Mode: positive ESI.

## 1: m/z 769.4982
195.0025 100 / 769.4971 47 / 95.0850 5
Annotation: Likely formula C40H75O10P ([M+Na]+, ion C40H75NaO10P+). Likely class: Glycerophospholipids. Elutes at 21.8 min.

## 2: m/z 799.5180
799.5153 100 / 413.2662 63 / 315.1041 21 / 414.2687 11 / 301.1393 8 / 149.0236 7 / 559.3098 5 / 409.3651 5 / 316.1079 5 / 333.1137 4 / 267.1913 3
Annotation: Likely formula C41H76O13 ([M+Na]+, ion C41H76NaO13+). Another ion of the same compound would help confirm this. Elutes at 17.9 min.

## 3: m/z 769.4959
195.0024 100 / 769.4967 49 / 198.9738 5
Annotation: Likely formula C40H75O10P ([M+Na]+, ion C40H75NaO10P+). A better scan would help confirm this. Elutes at 21.3 min.

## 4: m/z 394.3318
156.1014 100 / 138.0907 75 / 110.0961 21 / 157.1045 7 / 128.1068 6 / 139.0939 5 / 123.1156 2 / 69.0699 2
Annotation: Likely formula C24H43NO3 ([M+H]+, ion C24H44NO3+). Elutes at 17.2 min.

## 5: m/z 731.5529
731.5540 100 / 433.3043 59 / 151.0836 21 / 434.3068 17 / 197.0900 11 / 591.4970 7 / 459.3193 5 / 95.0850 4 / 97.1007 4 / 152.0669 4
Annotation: Best ion formula, uncertain: C41H76N2NaO7+. Elutes at 19.7 min.

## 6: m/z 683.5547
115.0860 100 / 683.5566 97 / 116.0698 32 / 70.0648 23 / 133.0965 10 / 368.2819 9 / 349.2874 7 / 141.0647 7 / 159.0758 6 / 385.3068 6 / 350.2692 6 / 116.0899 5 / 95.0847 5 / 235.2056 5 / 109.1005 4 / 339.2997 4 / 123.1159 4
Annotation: Fragment formulas: 116.0698 C5H10NO2+, 115.0860 C5H11N2O+. Likely formula C39H74N2O7 ([M+H]+, ion C39H75N2O7+). Elutes at 21.8 min.

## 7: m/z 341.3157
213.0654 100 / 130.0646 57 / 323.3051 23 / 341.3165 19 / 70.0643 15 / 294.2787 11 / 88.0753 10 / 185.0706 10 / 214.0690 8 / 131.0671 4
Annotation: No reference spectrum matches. Formula: undetermined. Precursor loses H2O to 323.3051. Small ions: 130.0646 C9H8N+, 88.0753 C4H10NO+, 70.0643 C4H8N+. Often a marker: 130.0646 (indole methylene), 70.0643 (proline immonium); isomers are possible. Elutes at 10.5 min.

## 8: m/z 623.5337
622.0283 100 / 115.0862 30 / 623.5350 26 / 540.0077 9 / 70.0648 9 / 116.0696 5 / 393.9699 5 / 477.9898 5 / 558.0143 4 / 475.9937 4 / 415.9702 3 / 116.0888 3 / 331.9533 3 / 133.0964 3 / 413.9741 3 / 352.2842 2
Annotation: The ion is C37H71N2O5+. A better scan would help confirm this. Much of the strong signal is not assigned to this ion. Elutes at 21.8 min.

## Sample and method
Organism or sample type: Burkholderia cenocepacia
Acquired on: impact II
Sample metadata: genotype: wild type; extract: ethyl acetate; method: positive mode, impact II; strain: J2315; medium: M9 minimal medium
Data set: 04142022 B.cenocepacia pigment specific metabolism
Tags: Burkholderia cenocepacia, pyomelanin, biotransformation, methylthiolation, SCFM2
